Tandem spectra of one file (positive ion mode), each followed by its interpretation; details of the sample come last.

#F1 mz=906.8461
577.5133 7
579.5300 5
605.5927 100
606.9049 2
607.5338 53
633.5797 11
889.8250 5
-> Ion formula probably C57H112NO6+. This scan alone may not settle the call. RT 1746 s.

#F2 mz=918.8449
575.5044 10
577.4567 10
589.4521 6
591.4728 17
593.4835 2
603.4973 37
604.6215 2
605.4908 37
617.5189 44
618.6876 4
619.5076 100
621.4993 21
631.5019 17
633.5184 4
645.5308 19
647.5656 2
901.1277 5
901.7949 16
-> The ion is C58H112NO6+. This scan alone may not settle the call. Some main peaks are unassigned, so the spectrum may be mixed. RT 1732 s.

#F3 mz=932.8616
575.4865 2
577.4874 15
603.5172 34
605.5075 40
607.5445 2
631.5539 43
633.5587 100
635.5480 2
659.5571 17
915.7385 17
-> The ion is C59H114NO6+. Some main peaks are unassigned, so the spectrum may be mixed. RT 1747 s.

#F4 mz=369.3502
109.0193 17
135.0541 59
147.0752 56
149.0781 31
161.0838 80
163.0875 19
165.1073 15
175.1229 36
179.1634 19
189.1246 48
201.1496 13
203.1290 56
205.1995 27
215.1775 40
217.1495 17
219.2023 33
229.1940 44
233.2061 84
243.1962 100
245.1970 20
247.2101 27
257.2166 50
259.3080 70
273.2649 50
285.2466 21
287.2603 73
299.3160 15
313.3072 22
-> The ion is C27H45+. This scan alone may not settle the call. Some main peaks are unassigned, so the spectrum may be mixed. RT 1726 s.

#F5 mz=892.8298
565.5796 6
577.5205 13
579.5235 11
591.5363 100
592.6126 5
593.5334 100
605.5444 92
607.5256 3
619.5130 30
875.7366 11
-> The ion is C56H110NO6+. RT 1728 s.

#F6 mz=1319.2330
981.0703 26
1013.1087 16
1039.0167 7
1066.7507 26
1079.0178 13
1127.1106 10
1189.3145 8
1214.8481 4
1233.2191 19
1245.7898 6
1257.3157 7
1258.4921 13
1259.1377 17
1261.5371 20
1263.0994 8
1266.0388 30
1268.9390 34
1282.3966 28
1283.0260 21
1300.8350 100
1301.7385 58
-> The ion is C90H160NO4+. Another ion of the same compound would help confirm this. Some main peaks are unassigned, so the spectrum may be mixed. RT 1737 s.

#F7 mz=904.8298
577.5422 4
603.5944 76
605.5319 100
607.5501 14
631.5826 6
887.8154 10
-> Ion formula probably C57H110NO6+. RT 1719 s.

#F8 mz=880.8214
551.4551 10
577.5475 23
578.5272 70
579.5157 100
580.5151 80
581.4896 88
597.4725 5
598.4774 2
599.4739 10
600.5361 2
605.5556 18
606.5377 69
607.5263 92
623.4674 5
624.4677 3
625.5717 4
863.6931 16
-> Ion formula probably C55H108NO6+. The selected precursor is its M+2 isotope peak. RT 1721 s.

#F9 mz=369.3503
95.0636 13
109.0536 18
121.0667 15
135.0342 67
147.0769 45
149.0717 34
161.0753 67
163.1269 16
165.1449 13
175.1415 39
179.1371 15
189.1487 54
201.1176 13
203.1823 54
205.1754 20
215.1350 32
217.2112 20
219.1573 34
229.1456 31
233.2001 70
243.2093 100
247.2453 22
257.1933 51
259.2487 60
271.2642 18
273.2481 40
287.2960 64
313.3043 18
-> Ion formula probably C27H45+. Some main peaks are unassigned, so the spectrum may be mixed. RT 1746 s.

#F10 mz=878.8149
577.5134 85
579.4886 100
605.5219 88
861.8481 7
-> Ion formula probably C55H108NO6+. RT 1719 s.

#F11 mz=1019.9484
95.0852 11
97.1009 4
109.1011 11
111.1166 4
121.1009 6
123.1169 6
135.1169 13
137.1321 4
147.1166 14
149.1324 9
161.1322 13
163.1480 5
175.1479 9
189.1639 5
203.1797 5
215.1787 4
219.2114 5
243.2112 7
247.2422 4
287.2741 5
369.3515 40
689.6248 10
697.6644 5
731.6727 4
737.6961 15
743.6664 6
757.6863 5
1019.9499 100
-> C72H123O2+; most likely C72H122O2 as [M+H]+. No structure assigned. This scan alone may not settle the call. RT 1737 s.
Possible structures for C72H122O2 [M+H]+ (probability): CC(C)CCCC(C)C1CCC2C3CC=C4CC(CCCCCCCCC=CCCCCCCCC(=O)OC5CCC6(C)C(=CCC7C6CCC6(C)C(C(C)CCCC(C)C)CCC76)C5)CCC4(C)C3CCC12C 0.25; none of these 0.75
Peak formulas, by exact mass: 95.0852: C7H11+; 97.1009: C7H13+; 109.1011: C8H13+; 111.1166: C8H15+; 121.1009: C9H13+; 123.1169: C9H15+; 135.1169: C10H15+; 137.1321: C10H17+; 147.1166: C11H15+; 149.1324: C11H17+; 161.1322: C12H17+; 163.1480: C12H19+; 175.1479: C13H19+; 189.1639: C14H21+; 203.1797: C15H23+; 215.1787: C16H23+; 219.2114: C16H27+; 243.2112: C18H27+; 247.2422: C18H31+; 369.3515: C27H45+; 689.6248: C48H81O2+; 697.6644: C51H85+; 737.6961: C54H89+; 743.6664: C52H87O2+; 757.6863: C53H89O2+; 1019.9499: precursor

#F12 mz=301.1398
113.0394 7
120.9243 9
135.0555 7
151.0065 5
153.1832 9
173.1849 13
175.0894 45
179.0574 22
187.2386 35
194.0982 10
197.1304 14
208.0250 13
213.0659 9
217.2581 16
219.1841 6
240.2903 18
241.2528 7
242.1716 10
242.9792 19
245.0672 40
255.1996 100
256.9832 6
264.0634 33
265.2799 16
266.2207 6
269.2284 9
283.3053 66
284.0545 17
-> Ion formula probably C16H22NaO4+. This scan alone may not settle the call. RT 1722 s.

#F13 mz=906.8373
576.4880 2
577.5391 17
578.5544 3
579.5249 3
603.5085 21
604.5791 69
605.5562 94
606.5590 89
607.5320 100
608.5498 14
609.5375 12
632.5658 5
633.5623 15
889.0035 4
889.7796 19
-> Ion formula probably C57H110NO6+. The selected precursor is its M+2 isotope peak. RT 1719 s.

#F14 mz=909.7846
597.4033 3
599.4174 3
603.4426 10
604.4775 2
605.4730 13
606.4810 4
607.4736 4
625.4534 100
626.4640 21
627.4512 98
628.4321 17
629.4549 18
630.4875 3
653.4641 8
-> The ion is C57H106NaO6+. This scan alone may not settle the call. Some main peaks are unassigned, so the spectrum may be mixed. RT 1721 s.

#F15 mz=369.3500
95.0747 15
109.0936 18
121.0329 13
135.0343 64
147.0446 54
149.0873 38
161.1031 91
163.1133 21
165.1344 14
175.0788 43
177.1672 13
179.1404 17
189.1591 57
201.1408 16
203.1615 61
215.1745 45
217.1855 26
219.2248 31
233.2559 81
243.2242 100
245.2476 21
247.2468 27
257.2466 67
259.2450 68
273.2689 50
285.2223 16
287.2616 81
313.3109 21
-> The ion is C27H45+. This scan alone may not settle the call. Some main peaks are unassigned, so the spectrum may be mixed. RT 1736 s.

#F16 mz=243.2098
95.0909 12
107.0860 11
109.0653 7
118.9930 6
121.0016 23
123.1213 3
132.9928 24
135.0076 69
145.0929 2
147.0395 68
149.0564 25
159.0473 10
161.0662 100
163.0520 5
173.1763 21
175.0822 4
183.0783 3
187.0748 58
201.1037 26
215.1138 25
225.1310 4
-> The ion is C18H27+. This scan alone may not settle the call. Some main peaks are unassigned, so the spectrum may be mixed. RT 1741 s.

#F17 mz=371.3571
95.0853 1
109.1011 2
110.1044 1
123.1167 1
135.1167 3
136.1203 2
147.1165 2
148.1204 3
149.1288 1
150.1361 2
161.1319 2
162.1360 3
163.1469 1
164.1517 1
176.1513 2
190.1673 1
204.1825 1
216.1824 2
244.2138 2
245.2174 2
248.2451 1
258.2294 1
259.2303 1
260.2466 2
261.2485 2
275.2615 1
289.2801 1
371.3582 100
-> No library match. No formula scored well. Low-mass fragments fit 161.1319 C12H17+, 149.1288 C6H17N2O2+, 147.1165 C11H15+, 135.1167 C10H15+, 123.1167 C9H15+, 109.1011 C8H13+, 95.0853 C7H11+. RT 1747 s.

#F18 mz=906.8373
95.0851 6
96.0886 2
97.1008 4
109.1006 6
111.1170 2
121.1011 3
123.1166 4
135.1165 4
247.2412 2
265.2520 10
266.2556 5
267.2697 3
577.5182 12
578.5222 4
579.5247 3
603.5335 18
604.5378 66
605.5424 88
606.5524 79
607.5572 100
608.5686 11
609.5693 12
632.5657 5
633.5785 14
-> The ion is C57H110NO6+. The selected precursor is its M+2 isotope peak. RT 1719 s.

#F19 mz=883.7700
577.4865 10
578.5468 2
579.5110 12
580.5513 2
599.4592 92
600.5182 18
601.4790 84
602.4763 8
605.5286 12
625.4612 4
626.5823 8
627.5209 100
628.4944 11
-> Ion formula probably C55H104NaO6+. This scan alone may not settle the call. RT 1722 s.

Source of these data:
Organism or sample type: Homo sapiens
Instrument: LTQ Velos ETD
Study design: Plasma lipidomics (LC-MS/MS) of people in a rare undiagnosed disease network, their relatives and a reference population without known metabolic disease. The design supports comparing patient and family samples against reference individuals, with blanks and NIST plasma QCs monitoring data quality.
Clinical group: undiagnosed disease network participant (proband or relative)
Material: blood plasma
Method: LC-MS/MS lipidomics positive mode
Study: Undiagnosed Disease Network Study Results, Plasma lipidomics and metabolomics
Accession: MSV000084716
